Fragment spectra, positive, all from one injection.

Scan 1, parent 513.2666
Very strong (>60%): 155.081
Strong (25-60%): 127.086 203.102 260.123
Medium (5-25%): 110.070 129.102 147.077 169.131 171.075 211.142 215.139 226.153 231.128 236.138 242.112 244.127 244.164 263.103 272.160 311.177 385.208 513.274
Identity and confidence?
By mass alone: 171.075 C7H11N2O3+, 129.102 C6H13N2O+. It comes off at 3.3 min.

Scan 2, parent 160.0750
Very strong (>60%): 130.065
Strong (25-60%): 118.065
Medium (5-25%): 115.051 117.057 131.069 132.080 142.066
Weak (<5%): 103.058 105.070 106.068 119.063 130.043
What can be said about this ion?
[M+H]+ of C10H9NO; probably Indole-3-acetaldehyde, O=CCc1c[nH]c2ccccc12 or a near isomer. Likely class: Indoles and derivatives. Estimated probability 0.70. It comes off at 5.9 min.
Peak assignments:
132.080 C9H10N+ (CO lost)
130.065 C9H8N+ (CH2O lost)
118.065 C8H8N+ (C2H2O lost)
117.057 C8H7N+•
105.070 C8H9+ (C2HNO lost)
Chance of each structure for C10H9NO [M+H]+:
Indole-3-acetaldehyde, O=CCc1c[nH]c2ccccc12 0.37
something else 0.63

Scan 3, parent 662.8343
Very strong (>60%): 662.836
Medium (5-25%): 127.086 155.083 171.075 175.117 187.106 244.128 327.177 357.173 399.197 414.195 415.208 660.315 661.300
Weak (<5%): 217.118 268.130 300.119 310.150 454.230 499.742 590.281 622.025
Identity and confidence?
No annotation. It comes off at 3.5 min.

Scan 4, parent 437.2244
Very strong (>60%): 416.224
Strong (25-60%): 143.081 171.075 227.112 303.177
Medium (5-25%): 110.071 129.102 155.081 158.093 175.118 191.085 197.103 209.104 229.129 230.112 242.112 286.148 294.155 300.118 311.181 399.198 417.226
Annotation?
By mass alone: 171.075 C7H11N2O3+, 143.081 C6H11N2O2+, 110.071 C5H8N3+. Commonly read as 110.071 (histidine immonium), though other structures fit. It comes off at 3.5 min.

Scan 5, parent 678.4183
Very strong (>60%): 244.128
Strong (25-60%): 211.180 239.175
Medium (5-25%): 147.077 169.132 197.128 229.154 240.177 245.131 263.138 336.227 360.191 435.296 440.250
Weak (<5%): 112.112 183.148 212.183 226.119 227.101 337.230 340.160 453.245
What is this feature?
Tentative composition C33H56N7O8+. Estimated probability 0.56. It comes off at 5.3 min.
Peak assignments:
440.250 C20H34N5O6+
336.227 C18H30N3O3+
263.138 C14H19N2O3+
239.175 C13H23N2O2+
229.154 C11H21N2O3+
211.180 C12H23N2O+
197.128 C10H17N2O2+
169.132 C9H17N2O+
147.077 C5H11N2O3+
112.112 C7H14N+

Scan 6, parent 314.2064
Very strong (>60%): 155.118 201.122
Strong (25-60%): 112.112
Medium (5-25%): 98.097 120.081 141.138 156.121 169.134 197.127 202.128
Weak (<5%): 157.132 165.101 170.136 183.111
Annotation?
Likely formula C15H27N3O4 ([M+H]+, ion C15H28N3O4+). Estimated probability 0.72. It comes off at 4.5 min.
Peak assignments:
201.122 C9H17N2O3+
197.127 C10H17N2O2+
169.134 C9H17N2O+
155.118 C8H15N2O+
141.138 C8H17N2+
120.081 C8H10N+
112.112 C7H14N+
98.097 C6H12N+

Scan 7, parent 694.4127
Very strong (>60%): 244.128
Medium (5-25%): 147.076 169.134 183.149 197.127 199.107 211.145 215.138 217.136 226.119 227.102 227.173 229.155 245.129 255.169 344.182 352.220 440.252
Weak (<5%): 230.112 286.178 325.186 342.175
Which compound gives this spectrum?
Likely formula C33H55N7O9 ([M+H]+, ion C33H56N7O9+). Estimated probability 0.73. It comes off at 5.2 min.
Peak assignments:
440.252 C25H34N3O4+
255.169 C13H23N2O3+
229.155 C11H21N2O3+
215.138 C10H19N2O3+
199.107 C9H15N2O3+
197.127 C10H17N2O2+
183.149 C10H19N2O+
147.076 C5H11N2O3+

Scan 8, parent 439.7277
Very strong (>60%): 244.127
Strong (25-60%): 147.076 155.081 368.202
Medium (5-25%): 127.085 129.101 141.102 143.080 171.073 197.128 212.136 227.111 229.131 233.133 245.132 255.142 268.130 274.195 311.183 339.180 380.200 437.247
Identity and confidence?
By mass alone: 147.076 C5H11N2O3+, 141.102 C7H13N2O+. It comes off at 2.5 min.

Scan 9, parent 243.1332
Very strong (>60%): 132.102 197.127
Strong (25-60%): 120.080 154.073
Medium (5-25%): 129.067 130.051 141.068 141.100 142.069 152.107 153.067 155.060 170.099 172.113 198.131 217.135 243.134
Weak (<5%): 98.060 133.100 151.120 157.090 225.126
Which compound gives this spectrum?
Likely formula C11H18N2O4 ([M+H]+, ion C11H19N2O4+). Likely class: Carboxylic acids and derivatives. Estimated probability 0.85. It comes off at 5.0 min.
Peak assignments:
243.134 C11H19N2O4+ precursor
197.127 C10H17N2O2+ (CH2O2 lost)
155.060 C10H7N2+ (CH12O4 lost)
154.073 C7H10N2O2+•
152.107 C9H14NO+ (C2H5NO3 lost)
133.100 C10H13+
132.102 C6H14NO2+
120.080 C8H10N+
Chance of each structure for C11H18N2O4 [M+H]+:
Pyroglutamylleucine, CC(C)CC(NC(=O)C1CCC(=O)N1)C(=O)O 0.09
PyroglutamylIsoleucine, CCC(C)C(NC(=O)C1CCC(=O)N1)C(=O)O 0.04
something else 0.87

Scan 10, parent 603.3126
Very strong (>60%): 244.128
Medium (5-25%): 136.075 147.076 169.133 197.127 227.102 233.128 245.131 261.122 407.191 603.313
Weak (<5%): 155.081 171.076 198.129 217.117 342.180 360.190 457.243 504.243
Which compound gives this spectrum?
[M+H]+ of C29H42N6O8; probably CC(C)C(N)C(=O)N1CCCC1C(=O)NC(Cc1ccc(O)cc1)C(=O)N1CCCC1C(=O)NC(CCC(N)=O)C(=O)O or a near isomer. Likely class: Polypeptides. Estimated probability 0.77. It comes off at 3.9 min.
Peak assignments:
603.313 C29H43N6O8+ precursor
504.243 C24H34N5O7+ (C5H9NO lost)
407.191 C19H27N4O6+
360.190 C19H26N3O4+
261.122 C14H17N2O3+
244.128 C10H18N3O4+
233.128 C13H17N2O2+
197.127 C10H17N2O2+
169.133 C9H17N2O+
147.076 C5H11N2O3+
136.075 C8H10NO+
Chance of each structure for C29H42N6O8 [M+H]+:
CC(C)C(N)C(=O)N1CCCC1C(=O)NC(Cc1ccc(O)cc1)C(=O)N1CCCC1C(=O)NC(CCC(N)=O)C(=O)O 0.77
something else 0.23

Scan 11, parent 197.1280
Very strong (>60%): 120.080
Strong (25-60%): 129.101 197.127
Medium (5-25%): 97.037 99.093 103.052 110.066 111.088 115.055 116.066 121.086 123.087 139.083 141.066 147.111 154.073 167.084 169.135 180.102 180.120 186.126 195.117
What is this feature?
Tentative composition C10H17N2O2+. Estimated probability 0.89. It comes off at 3.8 min.
Peak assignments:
197.127 C10H17N2O2+ precursor
180.102 C10H14NO2+ (NH3 lost)
154.073 C7H10N2O2+•
141.066 C6H9N2O2+ (C4H8 lost)
129.101 C6H13N2O+ (C4H4O lost)
120.080 C8H10N+ (C2H7NO2 lost)
115.055 C9H7+ (CH10N2O2 lost)

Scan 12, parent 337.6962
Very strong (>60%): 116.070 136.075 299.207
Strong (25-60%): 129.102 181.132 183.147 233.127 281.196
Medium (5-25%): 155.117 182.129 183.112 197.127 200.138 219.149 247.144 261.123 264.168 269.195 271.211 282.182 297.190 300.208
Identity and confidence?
By mass alone: 116.070 C5H10NO2+. It comes off at 3.9 min.

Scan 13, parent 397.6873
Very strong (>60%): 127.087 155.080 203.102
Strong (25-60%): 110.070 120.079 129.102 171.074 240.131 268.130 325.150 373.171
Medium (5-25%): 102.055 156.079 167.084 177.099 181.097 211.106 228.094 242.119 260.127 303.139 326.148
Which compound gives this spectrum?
By mass alone: 129.102 C6H13N2O+, 102.055 C4H8NO2+. It comes off at 3.3 min.

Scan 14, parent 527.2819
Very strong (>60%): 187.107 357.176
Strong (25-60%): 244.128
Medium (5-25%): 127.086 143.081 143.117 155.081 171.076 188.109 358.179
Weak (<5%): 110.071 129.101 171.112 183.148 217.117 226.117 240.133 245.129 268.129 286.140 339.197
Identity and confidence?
Likely formula C23H38N6O8 ([M+H]+, ion C23H39N6O8+). Estimated probability 0.77. It comes off at 3.8 min.
Peak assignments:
357.176 C15H25N4O6+
268.129 C12H18N3O4+
244.128 C10H18N3O4+
187.107 C8H15N2O3+
171.076 C7H11N2O3+
155.081 C7H11N2O2+
143.117 C7H15N2O+
143.081 C6H11N2O2+
129.101 C6H13N2O+
127.086 C6H11N2O+

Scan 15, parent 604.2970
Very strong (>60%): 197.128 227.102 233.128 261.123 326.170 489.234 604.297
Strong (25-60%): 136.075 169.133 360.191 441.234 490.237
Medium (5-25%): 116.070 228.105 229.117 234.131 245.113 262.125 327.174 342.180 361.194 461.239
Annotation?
[M+H]+ of C29H41N5O9; probably beta-casochemotide-1, CC(C)C(NC(=O)C1CCCN1C(=O)C(N)Cc1ccc(O)cc1)C(=O)NC(CCC(=O)O)C(=O)N1CCCC1C(=O)O or a near isomer. Likely class: Polypeptides. Estimated probability 0.74. It comes off at 4.0 min.
Peak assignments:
604.297 C29H42N5O9+ precursor
489.234 C24H33N4O7+
461.239 C23H33N4O6+
441.234 C20H33N4O7+
360.191 C19H26N3O4+
342.180 C19H24N3O3+
326.170 C15H24N3O5+
261.123 C14H17N2O3+
245.113 C10H17N2O5+
233.128 C13H17N2O2+
229.117 C10H17N2O4+
227.102 C10H15N2O4+
197.128 C10H17N2O2+
169.133 C9H17N2O+
136.075 C8H10NO+
116.070 C5H10NO2+
Chance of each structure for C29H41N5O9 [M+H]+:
beta-casochemotide-1, CC(C)C(NC(=O)C1CCCN1C(=O)C(N)Cc1ccc(O)cc1)C(=O)NC(CCC(=O)O)C(=O)N1CCCC1C(=O)O 0.74
something else 0.26

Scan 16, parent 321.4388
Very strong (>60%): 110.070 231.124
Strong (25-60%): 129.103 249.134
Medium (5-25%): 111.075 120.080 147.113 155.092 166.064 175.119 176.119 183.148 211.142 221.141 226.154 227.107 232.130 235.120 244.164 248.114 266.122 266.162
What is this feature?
By mass alone: 120.080 C8H10N+. Commonly read as 120.080 (phenylalanine immonium), though other structures fit. It comes off at 3.2 min.

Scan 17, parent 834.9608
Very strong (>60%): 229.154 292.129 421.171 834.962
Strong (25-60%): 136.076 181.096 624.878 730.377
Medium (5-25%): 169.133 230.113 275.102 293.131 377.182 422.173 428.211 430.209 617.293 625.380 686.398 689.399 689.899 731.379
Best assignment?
By mass alone: 169.133 C9H17N2O+, 136.076 C8H10NO+. Commonly read as 136.076 (tyrosine immonium), though other structures fit. It comes off at 5.0 min.

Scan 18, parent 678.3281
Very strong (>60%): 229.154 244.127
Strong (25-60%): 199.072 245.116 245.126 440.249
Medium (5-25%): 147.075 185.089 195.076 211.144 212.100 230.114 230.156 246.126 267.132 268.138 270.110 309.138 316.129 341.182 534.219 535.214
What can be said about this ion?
By mass alone: 147.075 C5H11N2O3+. It comes off at 5.6 min.

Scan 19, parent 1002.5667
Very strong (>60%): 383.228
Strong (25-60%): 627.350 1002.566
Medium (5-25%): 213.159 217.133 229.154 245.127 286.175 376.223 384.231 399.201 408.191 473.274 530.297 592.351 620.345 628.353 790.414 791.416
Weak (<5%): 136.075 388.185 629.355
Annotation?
Likely formula C52H75N9O11 ([M+H]+, ion C52H76N9O11+). Estimated probability 0.88. It comes off at 5.2 min.
Peak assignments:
1002.566 C52H76N9O11+ precursor
286.175 C13H24N3O4+
245.127 C14H17N2O2+
229.154 C11H21N2O3+
217.133 C13H17N2O+
213.159 C11H21N2O2+
136.075 C8H10NO+

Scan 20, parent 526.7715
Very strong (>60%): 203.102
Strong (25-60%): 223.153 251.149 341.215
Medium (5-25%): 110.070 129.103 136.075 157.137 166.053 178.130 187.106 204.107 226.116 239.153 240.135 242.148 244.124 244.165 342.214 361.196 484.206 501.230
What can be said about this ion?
By mass alone: 129.103 C6H13N2O+, 110.070 C5H8N3+. It comes off at 3.1 min.

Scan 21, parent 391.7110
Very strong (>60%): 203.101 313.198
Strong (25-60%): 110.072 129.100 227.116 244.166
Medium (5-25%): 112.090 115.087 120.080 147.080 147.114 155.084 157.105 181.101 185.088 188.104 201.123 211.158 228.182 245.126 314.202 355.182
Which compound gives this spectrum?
By mass alone: 155.084 C12H11+, 120.080 C8H10N+, 115.087 C5H11N2O+. Commonly read as 120.080 (phenylalanine immonium), though other structures fit. It comes off at 3.0 min.

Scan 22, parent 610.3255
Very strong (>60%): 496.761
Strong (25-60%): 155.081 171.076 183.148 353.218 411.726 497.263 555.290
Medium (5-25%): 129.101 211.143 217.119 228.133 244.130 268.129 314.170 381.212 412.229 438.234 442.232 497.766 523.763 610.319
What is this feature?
By mass alone: 171.076 C7H11N2O3+. It comes off at 3.9 min.

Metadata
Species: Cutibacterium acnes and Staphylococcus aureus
MS platform: maXis
Study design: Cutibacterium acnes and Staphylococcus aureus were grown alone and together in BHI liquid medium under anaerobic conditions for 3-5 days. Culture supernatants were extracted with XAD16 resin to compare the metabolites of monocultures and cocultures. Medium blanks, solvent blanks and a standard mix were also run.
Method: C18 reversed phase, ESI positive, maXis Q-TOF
Strain: KPA171202 and JE2
Setting: anaerobic culture
Treatment: coculture
Material: culture supernatant XAD16 extract
Medium: BHI liquid medium
Title: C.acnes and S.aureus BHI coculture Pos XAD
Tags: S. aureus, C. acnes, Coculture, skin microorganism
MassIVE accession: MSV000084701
